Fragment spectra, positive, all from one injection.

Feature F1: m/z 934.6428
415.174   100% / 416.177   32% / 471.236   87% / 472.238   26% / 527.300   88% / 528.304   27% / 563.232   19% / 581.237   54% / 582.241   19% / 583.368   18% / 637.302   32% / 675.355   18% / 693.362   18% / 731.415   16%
Tentative composition C56H88NO10+. Another ion of the same compound would help confirm this. Eluted at 8.7 min.
Peaks: 471.236: C34H31O2+; 527.300: C31H43O7+; 581.237: C32H37O10+; 583.368: C35H51O7+; 637.302: C36H45O10+; 693.362: C40H53O10+

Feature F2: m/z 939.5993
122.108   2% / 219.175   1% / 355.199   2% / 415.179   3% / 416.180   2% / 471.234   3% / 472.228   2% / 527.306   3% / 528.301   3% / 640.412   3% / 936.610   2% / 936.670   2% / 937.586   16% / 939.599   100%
Tentative composition C56H84NaO10+. Another ion of the same compound would help confirm this. Eluted at 8.7 min.

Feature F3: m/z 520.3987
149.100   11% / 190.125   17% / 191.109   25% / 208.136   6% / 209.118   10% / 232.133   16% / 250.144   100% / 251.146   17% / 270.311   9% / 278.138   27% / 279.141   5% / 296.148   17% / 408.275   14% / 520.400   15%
Candidate ion formulas, none certain: C31H54NO5+ (73% of fragment height). Assuming C31H54NO5+: main product ions: 408.275 C23H38NO5+, 278.138 C15H20NO4+, 250.144 C14H20NO3+, 232.133 C14H18NO2+, 209.118 C12H17O3+, 208.136 C12H18NO2+, 191.109 C12H15O2+, 190.125 C12H16NO+. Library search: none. Eluted at 8.7 min.

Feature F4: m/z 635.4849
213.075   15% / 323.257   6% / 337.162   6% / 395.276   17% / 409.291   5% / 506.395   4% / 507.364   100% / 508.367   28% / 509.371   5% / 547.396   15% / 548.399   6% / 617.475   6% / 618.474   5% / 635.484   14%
Candidate ion formulas, none certain: C33H67N2O9+ (86% of fragment height). The first would be C33H66N2O9 as [M+H]+. Assuming C33H67N2O9+: main product ions: 617.475 C33H65N2O8+, 547.396 C28H55N2O8+, 507.364 C25H51N2O8+, 409.291 C19H41N2O7+, 395.276 C18H39N2O7+, 323.257 C15H35N2O5+. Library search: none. Eluted at 8.8 min.

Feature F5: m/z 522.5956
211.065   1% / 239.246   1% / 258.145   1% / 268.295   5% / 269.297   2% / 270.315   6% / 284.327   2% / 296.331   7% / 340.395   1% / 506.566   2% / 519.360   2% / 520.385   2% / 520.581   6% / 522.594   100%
Candidate ion formulas, none certain: C36H76N+ (36% of fragment height). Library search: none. Eluted at 8.9 min.

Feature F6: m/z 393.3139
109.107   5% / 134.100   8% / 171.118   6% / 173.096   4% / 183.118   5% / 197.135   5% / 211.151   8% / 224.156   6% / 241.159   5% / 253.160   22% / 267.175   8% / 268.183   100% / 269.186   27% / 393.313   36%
Tentative composition C28H41O+. This scan alone may not settle the call. Eluted at 9.0 min.
Ranked candidates: Ergosta-4,6,8(14),22-tetraen-3-one, CC(C)C(C)C=CC(C)C1CCC2=C3C=CC4=CC(=O)CCC4(C)C3CCC21C as [M+H]+, p=0.18; Ergosterol peroxide, CC(C)C(C)C=CC(C)C1CCC2C1(C)CCC1C23C=CC2(CC(O)CCC12C)OO3 as [M+H-2H2O]+, p=0.15; something else, p=0.67
Peaks: 171.118: C13H15+; 173.096: C12H13O+; 183.118: C14H15+; 197.135: C15H17+; 211.151: C16H19+; 241.159: C17H21O+; 253.160: C18H21O+; 267.175: C19H23O+; 268.183: C19H24O+•; 393.313: C28H41O+ precursor

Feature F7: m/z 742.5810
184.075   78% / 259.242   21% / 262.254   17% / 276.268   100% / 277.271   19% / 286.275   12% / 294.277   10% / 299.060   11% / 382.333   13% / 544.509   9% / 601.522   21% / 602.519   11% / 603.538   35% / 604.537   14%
Candidate ion formulas, none certain: C42H80NO9+ (87% of fragment height). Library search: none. Eluted at 9.0 min.

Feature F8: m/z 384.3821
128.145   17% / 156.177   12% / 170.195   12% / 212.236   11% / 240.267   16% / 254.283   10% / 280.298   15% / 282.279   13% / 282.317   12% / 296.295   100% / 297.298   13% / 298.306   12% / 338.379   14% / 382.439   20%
Likely formula C24H49NO2 ([M+H]+, ion C24H50NO2+). This scan alone may not settle the call. Eluted at 9.0 min.
Peaks: 282.279: C18H36NO+; 282.317: C19H40N+; 296.295: C19H38NO+ (loss of C5H12O); 338.379: C23H48N+ (loss of CH2O2)

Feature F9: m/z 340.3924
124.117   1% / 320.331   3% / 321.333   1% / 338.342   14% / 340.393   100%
Tentative composition C23H50N+. This scan alone may not settle the call. Eluted at 9.1 min.

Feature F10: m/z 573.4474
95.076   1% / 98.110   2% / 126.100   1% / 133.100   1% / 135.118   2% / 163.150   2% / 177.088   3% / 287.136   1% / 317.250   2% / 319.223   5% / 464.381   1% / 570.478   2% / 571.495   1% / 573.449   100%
Low-mass fragments fit 163.150 C12H19+, 135.118 C10H15+. No formula scored well. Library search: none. Eluted at 9.1 min.

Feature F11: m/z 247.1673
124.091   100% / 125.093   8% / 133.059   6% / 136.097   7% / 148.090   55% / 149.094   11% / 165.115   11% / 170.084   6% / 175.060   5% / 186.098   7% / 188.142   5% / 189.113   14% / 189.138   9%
Tentative composition C12H19N6+. This scan alone may not settle the call. Much of the strong signal is not assigned to this ion. Eluted at 9.2 min.

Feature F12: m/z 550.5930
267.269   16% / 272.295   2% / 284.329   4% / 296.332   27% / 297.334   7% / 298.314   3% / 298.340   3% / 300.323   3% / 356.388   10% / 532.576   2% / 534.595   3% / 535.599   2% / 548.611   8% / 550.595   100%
Tentative composition C37H76NO+. This scan alone may not settle the call. Eluted at 9.3 min.
Peaks: 267.269: C18H35O+; 272.295: C17H38NO+; 296.332: C20H42N+; 298.314: C19H40NO+; 356.388: C23H50NO+; 550.595: C37H76NO+ precursor

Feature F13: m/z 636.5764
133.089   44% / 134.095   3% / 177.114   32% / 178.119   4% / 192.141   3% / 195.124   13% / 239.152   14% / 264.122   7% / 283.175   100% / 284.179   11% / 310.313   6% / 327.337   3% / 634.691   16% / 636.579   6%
Tentative composition C36H78NO7+. Eluted at 9.4 min.
Peaks: 195.124: C8H19O5+; 239.152: C10H23O6+; 283.175: C12H27O7+; 310.313: C20H40NO+; 636.579: C36H78NO7+ precursor

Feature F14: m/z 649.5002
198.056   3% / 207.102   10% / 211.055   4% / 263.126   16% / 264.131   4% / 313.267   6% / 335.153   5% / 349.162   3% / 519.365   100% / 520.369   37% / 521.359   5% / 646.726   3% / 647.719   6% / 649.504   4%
Tentative composition C37H70NaO7+. This scan alone may not settle the call. Eluted at 9.4 min.
Peaks: 263.126: C13H20NaO4+; 519.365: C29H52NaO6+; 649.504: C37H70NaO7+ precursor

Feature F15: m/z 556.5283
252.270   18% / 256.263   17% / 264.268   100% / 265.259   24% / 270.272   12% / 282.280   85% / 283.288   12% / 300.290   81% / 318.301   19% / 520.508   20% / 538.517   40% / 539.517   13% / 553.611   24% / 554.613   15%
Probably Cer 34:0;O3, C34H69NO4, as [M+H]+. Eluted at 9.5 min.
Peaks: 252.270: C17H34N+; 264.268: C18H34N+; 282.280: C18H36NO+; 300.290: C18H38NO2+; 318.301: C18H40NO3+; 520.508: C34H66NO2+ (loss of 2 H2O)

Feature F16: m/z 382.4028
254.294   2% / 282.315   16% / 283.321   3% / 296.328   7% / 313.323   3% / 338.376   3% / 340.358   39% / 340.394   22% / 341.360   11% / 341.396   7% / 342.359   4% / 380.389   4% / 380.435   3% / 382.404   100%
Composition C25H52NO+; not identified further. This scan alone may not settle the call. Eluted at 9.5 min.
Peaks: 282.315: C19H40N+; 340.358: C22H46NO+ (loss of C3H6); 340.394: C23H50N+ (loss of C2H2O); 382.404: C25H52NO+ precursor

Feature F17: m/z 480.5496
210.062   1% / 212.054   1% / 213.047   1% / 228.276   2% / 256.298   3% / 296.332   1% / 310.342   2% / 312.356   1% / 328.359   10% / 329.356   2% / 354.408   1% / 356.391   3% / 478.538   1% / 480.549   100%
Tentative composition C33H70N+. Eluted at 9.5 min.

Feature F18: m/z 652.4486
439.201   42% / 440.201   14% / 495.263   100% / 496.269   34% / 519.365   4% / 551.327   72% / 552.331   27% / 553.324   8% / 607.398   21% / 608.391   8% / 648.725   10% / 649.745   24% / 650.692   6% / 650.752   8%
Losses from the precursor: C2H7N to 607.398. Candidate ion formulas, none certain: C33H67NO9P+ (64% of fragment height). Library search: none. Eluted at 9.5 min.

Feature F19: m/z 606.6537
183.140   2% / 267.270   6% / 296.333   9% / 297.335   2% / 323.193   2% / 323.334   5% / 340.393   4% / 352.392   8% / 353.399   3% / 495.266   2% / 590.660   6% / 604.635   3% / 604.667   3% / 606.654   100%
Tentative composition C41H84NO+. Eluted at 9.6 min.

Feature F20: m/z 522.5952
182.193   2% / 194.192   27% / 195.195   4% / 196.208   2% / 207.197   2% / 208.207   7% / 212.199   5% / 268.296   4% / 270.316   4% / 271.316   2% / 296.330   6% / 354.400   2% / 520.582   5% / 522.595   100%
Candidate ion formulas, none certain: C36H76N+ (40% of fragment height). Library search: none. Eluted at 9.6 min.

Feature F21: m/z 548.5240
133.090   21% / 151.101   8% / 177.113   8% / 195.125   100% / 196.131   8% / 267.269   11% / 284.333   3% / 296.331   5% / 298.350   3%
Likely formula C32H66O5 ([M+NH4]+, ion C32H70NO5+). Eluted at 9.6 min.
Ranked candidates for C32H66O5 [M+NH4]+: CCCCCCCCCCCCCCCCCCCCCCCCOCCOCCOCCOCCO (in silico), p=0.20; something else, p=0.80
Peaks: 195.125: C8H19O5+; 267.269: C18H35O+; 296.331: C20H42N+

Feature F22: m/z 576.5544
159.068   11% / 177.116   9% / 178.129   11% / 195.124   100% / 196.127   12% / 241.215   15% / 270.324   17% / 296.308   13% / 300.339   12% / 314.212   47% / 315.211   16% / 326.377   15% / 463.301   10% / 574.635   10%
Tentative composition C34H74NO5+. This scan alone may not settle the call. Eluted at 9.6 min.

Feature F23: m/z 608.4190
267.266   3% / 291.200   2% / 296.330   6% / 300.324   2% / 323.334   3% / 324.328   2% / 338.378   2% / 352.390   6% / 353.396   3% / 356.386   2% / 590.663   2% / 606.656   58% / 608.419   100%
Tentative composition C36H60NNaO3P+. Another ion of the same compound would help confirm this. Eluted at 9.7 min.

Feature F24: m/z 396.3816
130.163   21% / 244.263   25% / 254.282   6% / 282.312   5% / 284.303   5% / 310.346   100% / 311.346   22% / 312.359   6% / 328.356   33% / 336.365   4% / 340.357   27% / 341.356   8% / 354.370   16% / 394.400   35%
Tentative composition C25H50NO2+. This scan alone may not settle the call. Eluted at 9.7 min.

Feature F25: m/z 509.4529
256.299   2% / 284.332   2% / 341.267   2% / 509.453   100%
Composition C30H62NaO4+; not identified further. Another ion of the same compound would help confirm this. Eluted at 9.8 min.

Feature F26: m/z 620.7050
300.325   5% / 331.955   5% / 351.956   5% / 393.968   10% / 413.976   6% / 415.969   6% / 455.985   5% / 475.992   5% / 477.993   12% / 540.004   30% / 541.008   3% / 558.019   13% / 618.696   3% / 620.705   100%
Likely inorganic or metal-containing ion. Eluted at 9.8 min.

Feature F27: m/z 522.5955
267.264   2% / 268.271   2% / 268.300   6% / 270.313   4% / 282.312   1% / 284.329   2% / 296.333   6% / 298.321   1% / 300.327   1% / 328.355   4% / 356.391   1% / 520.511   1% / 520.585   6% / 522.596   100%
Tentative composition C36H76N+. Eluted at 10.0 min.

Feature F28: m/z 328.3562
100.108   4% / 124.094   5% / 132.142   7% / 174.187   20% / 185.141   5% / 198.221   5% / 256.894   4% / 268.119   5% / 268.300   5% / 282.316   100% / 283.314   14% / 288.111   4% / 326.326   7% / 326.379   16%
Tentative composition C21H46NO+. This spectrum alone may not be enough to confirm it. Eluted at 10.0 min.
Peaks: 174.187: C10H24NO+; 198.221: C13H28N+; 268.300: C18H38N+ (loss of C3H8O); 282.316: C19H40N+ (loss of C2H6O)

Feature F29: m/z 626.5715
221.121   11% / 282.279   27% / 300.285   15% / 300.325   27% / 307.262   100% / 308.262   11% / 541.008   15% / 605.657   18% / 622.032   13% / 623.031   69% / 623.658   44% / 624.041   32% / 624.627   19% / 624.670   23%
Tentative composition C38H76NO5+. Much of the strong signal is not assigned to this ion. Eluted at 10.0 min.

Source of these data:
Organism or sample type: Trachymyrmex septentrionalis
Acquired on: impact
Study design: Extracts of Trachymyrmex septentrionalis fungus garden and ants (adults, and treated groups) colonized or treated with three Trichoderma strains, compared with PBS control. The design aims to profile metabolites produced by Trichoderma in fungus gardens.
Sample metadata: extract: dichloromethane-methanol 2:1; treatment: control (PBS)
Data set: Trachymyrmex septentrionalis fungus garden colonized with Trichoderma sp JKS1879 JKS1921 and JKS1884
